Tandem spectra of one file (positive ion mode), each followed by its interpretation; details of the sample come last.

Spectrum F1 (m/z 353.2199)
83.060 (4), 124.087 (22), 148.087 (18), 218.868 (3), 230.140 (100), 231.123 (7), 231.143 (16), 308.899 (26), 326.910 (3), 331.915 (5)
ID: Likely magnesium adduct ion: MgC13H35N3O4S+. Confidence 0.71. tR 7.8 min.

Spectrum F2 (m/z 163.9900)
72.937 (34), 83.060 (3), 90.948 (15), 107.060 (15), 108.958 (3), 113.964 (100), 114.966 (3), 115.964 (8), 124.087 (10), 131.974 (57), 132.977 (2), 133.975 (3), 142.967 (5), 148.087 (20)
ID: Likely inorganic or metal-containing ion. Confidence 0.80. tR 7.8 min.

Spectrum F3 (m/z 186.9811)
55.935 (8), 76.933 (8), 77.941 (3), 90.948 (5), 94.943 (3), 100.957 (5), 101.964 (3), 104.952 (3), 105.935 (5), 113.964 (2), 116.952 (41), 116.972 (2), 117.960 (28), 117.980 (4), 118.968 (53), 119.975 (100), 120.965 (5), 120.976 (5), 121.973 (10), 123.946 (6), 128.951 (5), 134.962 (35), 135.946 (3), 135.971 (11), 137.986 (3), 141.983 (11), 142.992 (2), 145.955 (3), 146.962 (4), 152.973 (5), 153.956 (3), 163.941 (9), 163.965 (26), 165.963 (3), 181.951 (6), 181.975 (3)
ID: Likely inorganic or metal-containing ion. Confidence 0.80. tR 7.8 min.

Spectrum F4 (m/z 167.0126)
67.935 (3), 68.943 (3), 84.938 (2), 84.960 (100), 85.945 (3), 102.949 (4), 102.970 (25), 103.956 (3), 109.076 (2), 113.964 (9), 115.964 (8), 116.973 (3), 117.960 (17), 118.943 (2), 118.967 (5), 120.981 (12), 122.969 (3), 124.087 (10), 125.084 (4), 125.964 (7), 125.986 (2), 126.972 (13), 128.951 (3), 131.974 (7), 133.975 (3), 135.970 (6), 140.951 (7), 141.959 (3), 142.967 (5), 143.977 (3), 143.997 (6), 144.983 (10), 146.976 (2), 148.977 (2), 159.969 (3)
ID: Likely inorganic or metal-containing ion. Confidence 0.80. tR 7.8 min.

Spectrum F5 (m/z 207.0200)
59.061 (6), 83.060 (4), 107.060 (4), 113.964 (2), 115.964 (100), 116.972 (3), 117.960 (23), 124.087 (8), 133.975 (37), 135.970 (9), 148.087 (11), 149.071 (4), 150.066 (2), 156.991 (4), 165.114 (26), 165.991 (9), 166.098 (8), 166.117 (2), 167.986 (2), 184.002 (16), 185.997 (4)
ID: Likely inorganic or metal-containing ion. A better scan would help confirm this. Confidence 0.78. tR 7.8 min.

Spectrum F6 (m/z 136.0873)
54.034 (6, C3H4N+ (C4H6N2 lost)), 55.935 (24), 56.050 (8, C3H6N+ (C4H4N2 lost)), 68.050 (22, C4H6N+ (C3H4N2 lost)), 69.045 (15, C3H5N2+ (C4H5N lost)), 72.937 (11), 82.065 (6, C5H8N+ (C2H2N2 lost)), 83.060 (7, C4H7N2+ (C3H3N lost)), 91.054 (6), 93.045 (15, C5H5N2+ (C2H5N lost)), 94.012 (6), 94.053 (6, C5H6N2+•), 94.065 (7, C6H8N+ (CH2N2 lost)), 95.060 (55, C5H7N2+ (C2H3N lost)), 96.044 (6), 96.055 (17, C4H6N3+ (C3H4 lost)), 96.068 (21), 97.040 (7), 97.076 (8, C5H9N2+ (C2HN lost)), 107.060 (6, C6H7N2+ (CH3N lost)), 108.056 (6, C5H6N3+ (C2H4 lost)), 109.076 (41, C6H9N2+ (HCN lost)), 110.060 (6), 110.072 (16), 111.055 (45), 111.968 (8), 113.964 (8), 116.067 (6), 119.061 (10, C7H7N2+ (NH3 lost)), 120.046 (6), 120.057 (17), 121.076 (8), 124.087 (6), 128.951 (28), 134.071 (8), 136.087 (100, precursor)
ID: Tentative composition C7H10N3+. Confidence 0.54. tR 7.8 min.

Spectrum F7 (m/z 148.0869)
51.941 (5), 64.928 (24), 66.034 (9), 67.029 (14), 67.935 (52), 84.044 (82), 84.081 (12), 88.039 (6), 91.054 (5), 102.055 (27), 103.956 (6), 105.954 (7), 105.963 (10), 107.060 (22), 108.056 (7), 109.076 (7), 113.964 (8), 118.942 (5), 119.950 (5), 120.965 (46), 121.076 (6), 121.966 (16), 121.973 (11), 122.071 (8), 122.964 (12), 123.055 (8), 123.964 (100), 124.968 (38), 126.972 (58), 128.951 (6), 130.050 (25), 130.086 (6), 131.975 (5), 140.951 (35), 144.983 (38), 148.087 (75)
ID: Tentative composition C8H10N3+. A better scan would help confirm this. Some main peaks are unassigned, so the spectrum may be mixed. tR 7.8 min.

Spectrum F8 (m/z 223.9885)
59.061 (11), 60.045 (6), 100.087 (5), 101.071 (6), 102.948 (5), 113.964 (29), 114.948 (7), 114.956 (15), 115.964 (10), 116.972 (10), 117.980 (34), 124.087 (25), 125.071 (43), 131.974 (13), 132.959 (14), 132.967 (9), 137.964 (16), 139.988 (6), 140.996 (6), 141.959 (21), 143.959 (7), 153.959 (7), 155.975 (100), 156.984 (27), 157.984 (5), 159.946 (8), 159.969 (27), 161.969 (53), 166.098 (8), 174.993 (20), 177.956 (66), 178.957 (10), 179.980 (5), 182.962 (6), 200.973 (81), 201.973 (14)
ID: Likely inorganic or metal-containing ion. Confidence 0.80. tR 7.8 min.

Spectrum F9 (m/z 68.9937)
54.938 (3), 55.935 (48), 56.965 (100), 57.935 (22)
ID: Likely inorganic or metal-containing ion. Confidence 0.80. tR 7.8 min.

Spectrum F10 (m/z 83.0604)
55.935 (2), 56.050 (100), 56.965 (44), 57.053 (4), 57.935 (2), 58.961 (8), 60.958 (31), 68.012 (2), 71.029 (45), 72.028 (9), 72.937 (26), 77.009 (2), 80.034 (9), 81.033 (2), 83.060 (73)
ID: Ion formula C4H7N2+; adduct and structure open. A better scan would help confirm this. tR 7.9 min.

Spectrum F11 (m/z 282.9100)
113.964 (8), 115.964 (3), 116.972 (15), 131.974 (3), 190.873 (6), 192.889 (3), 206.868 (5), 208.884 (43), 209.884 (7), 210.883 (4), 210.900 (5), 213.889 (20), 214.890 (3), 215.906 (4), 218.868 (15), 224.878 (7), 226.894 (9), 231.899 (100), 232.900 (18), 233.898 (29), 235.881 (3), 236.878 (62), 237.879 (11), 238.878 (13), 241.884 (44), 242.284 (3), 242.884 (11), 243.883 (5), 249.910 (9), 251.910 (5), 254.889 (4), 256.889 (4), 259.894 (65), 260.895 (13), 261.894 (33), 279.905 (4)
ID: Likely inorganic or metal-containing ion. Confidence 0.80. tR 7.8 min.

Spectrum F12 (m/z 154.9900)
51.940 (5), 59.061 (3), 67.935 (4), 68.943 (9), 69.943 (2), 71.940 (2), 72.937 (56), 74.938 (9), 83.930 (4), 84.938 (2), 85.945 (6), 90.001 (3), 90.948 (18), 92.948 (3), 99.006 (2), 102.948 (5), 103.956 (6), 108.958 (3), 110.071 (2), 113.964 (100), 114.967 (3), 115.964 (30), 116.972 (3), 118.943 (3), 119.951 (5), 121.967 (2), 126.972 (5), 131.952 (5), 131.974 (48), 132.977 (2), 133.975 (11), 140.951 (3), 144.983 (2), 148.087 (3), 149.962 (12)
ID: Likely inorganic or metal-containing ion. Confidence 0.80. tR 7.8 min.

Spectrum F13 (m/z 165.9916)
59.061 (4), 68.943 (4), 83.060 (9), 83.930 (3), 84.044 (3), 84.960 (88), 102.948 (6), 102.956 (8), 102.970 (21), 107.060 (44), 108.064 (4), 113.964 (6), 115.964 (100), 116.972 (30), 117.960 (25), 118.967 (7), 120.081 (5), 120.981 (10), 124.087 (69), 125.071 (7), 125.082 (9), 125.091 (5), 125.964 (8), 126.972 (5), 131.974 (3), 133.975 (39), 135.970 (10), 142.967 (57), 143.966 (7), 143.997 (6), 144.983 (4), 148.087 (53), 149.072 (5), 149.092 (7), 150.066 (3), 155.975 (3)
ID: Likely inorganic or metal-containing ion. A better scan would help confirm this. Confidence 0.75. tR 7.8 min.

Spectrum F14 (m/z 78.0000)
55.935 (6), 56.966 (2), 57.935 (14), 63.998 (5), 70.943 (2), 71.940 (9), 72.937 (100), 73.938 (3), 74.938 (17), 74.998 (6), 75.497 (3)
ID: Likely inorganic or metal-containing ion. Confidence 0.80. tR 7.8 min.

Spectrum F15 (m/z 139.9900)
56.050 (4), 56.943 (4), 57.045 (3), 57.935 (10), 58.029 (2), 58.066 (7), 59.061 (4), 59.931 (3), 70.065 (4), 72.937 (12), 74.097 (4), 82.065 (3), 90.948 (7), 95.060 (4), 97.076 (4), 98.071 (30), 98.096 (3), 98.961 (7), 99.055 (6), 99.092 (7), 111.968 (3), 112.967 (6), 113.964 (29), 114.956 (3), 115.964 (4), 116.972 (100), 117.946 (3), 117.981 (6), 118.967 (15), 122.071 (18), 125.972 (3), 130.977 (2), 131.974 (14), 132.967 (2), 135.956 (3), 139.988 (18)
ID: No annotation. tR 7.8 min.

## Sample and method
Organism or sample type: Mus musculus
Acquired on: Q Exactive
Preparation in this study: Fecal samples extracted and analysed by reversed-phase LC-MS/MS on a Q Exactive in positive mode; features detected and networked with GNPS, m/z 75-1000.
Treatment: air (control)
Time: age 14 weeks
Genotype: Ldlr knockout
Method: RPLC positive mode Q Exactive
Material: feces
Health: healthy
Medium: high-fat diet
Study: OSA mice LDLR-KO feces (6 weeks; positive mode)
